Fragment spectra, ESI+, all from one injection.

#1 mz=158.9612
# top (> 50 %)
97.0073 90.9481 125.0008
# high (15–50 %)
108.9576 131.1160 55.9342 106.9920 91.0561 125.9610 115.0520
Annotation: Reads as inorganic or metal-containing ion. This scan alone may not settle the call. (p = 0.78). RT 7.1 min.

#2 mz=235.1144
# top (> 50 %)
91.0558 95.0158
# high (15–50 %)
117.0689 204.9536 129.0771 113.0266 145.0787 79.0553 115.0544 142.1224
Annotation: Fragments with one fitting formula: 115.0544 C9H7+. RT 7.3 min.

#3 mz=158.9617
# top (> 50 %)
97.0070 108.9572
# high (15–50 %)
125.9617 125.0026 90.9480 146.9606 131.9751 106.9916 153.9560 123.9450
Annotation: Reads as inorganic or metal-containing ion. (p = 0.80). RT 7.1 min.

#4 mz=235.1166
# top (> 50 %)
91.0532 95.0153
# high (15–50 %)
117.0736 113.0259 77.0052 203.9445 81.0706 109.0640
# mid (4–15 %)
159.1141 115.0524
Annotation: Fragments with one fitting formula: 81.0706 C6H9+. RT 7.4 min.

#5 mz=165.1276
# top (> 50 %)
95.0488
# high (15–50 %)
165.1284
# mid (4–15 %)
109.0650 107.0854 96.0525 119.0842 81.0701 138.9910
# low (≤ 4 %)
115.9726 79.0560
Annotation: Neutral losses: C4H8 to 109.0650. The ion is C11H17O+. This scan alone may not settle the call. (p = 0.96). RT 7.5 min.

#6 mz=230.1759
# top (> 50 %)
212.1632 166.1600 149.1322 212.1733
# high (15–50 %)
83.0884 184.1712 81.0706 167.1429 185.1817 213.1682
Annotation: Neutral losses: CH2O2 to 184.1712, CH2O2 + H2O to 166.1600. Best ion formula, uncertain: C12H24NO3+. RT 7.4 min.

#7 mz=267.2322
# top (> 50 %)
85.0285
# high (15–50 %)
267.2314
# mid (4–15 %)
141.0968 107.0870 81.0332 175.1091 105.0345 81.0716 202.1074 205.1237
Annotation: Best ion formula, uncertain: C17H31O2+. (p = 0.69). RT 7.1 min.
Structure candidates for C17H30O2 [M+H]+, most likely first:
- Hydroprene, CCOC(=O)C=C(C)C=CCC(C)CCCC(C)C 0.32
- not listed 0.68

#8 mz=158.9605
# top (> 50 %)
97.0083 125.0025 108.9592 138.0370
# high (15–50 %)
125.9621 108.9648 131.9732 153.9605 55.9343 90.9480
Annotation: Reads as inorganic or metal-containing ion. This scan alone may not settle the call. (p = 0.78). RT 7.3 min.

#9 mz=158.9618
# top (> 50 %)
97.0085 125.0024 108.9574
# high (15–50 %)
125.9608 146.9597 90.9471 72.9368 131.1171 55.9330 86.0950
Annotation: Reads as inorganic or metal-containing ion. (p = 0.80). RT 7.0 min.

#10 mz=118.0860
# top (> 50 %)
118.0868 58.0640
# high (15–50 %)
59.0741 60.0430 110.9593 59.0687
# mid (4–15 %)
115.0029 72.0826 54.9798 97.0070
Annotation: Neutral losses: C2H4O2 to 58.0640. The ion is C5H12NO2+. RT 7.2 min.

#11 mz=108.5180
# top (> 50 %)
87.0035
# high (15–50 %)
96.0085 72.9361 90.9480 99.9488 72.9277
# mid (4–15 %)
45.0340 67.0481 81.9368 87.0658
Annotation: Unassigned. RT 7.5 min.

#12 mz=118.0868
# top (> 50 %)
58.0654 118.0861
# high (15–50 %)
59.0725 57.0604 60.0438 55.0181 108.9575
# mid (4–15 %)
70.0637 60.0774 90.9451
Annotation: Neutral losses: C2H4O2 to 58.0654. The ion is C5H12NO2+. This scan alone may not settle the call. (p = 0.93). RT 7.4 min.

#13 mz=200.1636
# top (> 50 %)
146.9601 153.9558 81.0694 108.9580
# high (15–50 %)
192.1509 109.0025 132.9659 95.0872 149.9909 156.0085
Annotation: Best ion formula, uncertain: C11H22NO2+. Much of the strong signal is not assigned to this ion. RT 7.4 min.

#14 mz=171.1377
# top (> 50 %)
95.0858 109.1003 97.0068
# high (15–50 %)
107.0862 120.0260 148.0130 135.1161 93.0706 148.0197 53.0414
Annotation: Neutral losses: 2 H2O to 135.1161. Likely formula C10H18O2 ([M+H]+, ion C10H19O2+). Much of the strong signal is not assigned to this ion. RT 7.1 min.

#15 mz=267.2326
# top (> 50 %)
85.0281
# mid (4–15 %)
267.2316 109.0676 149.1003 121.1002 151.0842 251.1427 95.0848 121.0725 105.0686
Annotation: Best ion formula, uncertain: C17H31O2+. This scan alone may not settle the call. (p = 0.83). RT 7.5 min.
Structure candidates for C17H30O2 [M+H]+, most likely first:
- Hydroprene, CCOC(=O)C=C(C)C=CCC(C)CCCC(C)C 0.33
- not listed 0.67

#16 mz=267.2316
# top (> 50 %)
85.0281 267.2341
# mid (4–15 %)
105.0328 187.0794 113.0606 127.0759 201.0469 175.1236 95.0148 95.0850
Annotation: Formula candidates: C17H31O2+ (41% of fragment height). Assuming C17H31O2+: fragment formulas: 127.0759 C7H11O2+, 113.0606 C6H9O2+, 85.0281 C4H5O2+. RT 7.1 min.

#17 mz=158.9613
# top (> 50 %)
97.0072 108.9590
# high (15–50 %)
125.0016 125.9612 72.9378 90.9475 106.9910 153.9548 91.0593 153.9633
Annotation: Reads as inorganic or metal-containing ion. (p = 0.80). RT 7.3 min.

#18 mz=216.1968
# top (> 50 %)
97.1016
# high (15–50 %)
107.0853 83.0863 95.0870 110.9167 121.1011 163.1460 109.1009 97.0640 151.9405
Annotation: The ion is C12H26NO2+. This scan alone may not settle the call. RT 7.5 min.

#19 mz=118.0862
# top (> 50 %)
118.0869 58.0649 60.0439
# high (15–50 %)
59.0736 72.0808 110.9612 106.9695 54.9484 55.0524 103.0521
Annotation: Neutral losses: CH2O2 to 72.0808, C2H4O2 to 58.0649. The ion is C5H12NO2+. RT 7.0 min.

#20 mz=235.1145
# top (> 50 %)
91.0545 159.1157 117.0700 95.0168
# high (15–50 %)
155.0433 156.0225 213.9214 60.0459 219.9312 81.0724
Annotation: Fragments with one fitting formula: 117.0700 C9H9+, 91.0545 C7H7+. RT 7.3 min.

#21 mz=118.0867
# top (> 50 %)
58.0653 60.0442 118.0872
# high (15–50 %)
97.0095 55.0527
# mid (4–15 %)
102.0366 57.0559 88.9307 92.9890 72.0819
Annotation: Neutral losses: C2H4O2 to 58.0653. The ion is C5H12NO2+. This scan alone may not settle the call. (p = 0.97). RT 7.2 min.

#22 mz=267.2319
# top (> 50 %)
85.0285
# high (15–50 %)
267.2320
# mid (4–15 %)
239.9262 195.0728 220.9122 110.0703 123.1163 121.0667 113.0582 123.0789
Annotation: Best ion formula, uncertain: C17H31O2+. Likely class: Prenol lipids. (p = 0.87). RT 7.1 min.
Structure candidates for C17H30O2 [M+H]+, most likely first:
- Hydroprene, CCOC(=O)C=C(C)C=CCC(C)CCCC(C)C 0.46
- 2-dodecyl-2,3-dihydropyran-6-one, CCCCCCCCCCCCC1CC=CC(=O)O1 0.03
- not listed 0.51

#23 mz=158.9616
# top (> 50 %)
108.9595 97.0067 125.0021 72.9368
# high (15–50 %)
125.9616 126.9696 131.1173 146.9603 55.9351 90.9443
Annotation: Reads as inorganic or metal-containing ion. (p = 0.80). RT 7.3 min.

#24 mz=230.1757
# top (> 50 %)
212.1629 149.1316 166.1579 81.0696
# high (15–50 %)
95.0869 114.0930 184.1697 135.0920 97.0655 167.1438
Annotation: Neutral losses: CH2O2 to 184.1697. Main product ions: 149.1316 C11H17+, 81.0696 C6H9+. Best ion formula, uncertain: C12H24NO3+. RT 7.4 min.

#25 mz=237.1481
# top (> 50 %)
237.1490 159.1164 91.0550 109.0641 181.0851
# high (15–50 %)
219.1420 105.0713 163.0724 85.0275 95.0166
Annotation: Neutral losses: C4H8 to 181.0851. Main product ions: 159.1164 C12H15+, 109.0641 C7H9O+, 91.0550 C7H7+. The ion is C14H21O3+. RT 7.3 min.

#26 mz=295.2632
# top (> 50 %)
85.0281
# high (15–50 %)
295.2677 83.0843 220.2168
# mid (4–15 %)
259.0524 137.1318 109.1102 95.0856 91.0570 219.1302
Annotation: Best ion formula, uncertain: C19H35O2+. (p = 0.77). RT 7.1 min.

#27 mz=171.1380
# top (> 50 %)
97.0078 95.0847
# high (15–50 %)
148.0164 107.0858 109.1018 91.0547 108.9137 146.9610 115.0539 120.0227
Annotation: Likely formula C10H18O2 ([M+H]+, ion C10H19O2+). Much of the strong signal is not assigned to this ion. RT 7.1 min.

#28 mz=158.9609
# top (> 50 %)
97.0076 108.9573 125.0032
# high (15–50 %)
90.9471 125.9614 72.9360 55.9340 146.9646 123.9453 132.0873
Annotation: Reads as inorganic or metal-containing ion. (p = 0.80). RT 7.4 min.

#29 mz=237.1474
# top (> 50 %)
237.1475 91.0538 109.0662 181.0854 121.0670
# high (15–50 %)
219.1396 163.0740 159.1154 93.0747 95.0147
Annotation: Neutral losses: C4H8 to 181.0854. Assigned ions: 181.0854 C10H13O3+, 91.0538 C7H7+. The ion is C14H21O3+. RT 7.3 min.

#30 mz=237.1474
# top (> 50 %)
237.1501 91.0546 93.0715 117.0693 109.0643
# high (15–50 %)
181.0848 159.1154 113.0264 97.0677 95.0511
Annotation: Neutral losses: C4H8 to 181.0848. The ion is C14H21O3+. Much of the strong signal is not assigned to this ion. RT 7.3 min.

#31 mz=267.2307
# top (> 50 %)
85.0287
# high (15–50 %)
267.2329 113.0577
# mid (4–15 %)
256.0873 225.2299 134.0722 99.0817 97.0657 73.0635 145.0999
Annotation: Best ion formula, uncertain: C17H31O2+. (p = 0.87). RT 7.3 min.
Structure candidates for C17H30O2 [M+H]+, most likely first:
- Hydroprene, CCOC(=O)C=C(C)C=CCC(C)CCCC(C)C 0.30
- not listed 0.70

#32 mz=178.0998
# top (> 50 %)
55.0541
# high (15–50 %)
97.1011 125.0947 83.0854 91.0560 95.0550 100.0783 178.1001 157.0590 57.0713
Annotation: Best ion formula, uncertain: C8H17ClNO+. This spectrum alone may not be enough to confirm it. Much of the strong signal is not assigned to this ion. RT 7.5 min.

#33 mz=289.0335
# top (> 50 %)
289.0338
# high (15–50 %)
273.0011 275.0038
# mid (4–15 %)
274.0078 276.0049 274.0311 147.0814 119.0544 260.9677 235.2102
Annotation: Not annotated. RT 7.2 min.

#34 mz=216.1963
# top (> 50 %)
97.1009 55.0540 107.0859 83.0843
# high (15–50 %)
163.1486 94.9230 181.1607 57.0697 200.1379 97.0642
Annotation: Fragment formulas: 163.1486 C12H19+, 107.0859 C8H11+, 97.1009 C7H13+, 55.0540 C4H7+. Best ion formula, uncertain: C12H26NO2+. RT 7.5 min.

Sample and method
Organism: Dictyotales
Mass spectrometer: UHPLC-ESI-MS qTof
Study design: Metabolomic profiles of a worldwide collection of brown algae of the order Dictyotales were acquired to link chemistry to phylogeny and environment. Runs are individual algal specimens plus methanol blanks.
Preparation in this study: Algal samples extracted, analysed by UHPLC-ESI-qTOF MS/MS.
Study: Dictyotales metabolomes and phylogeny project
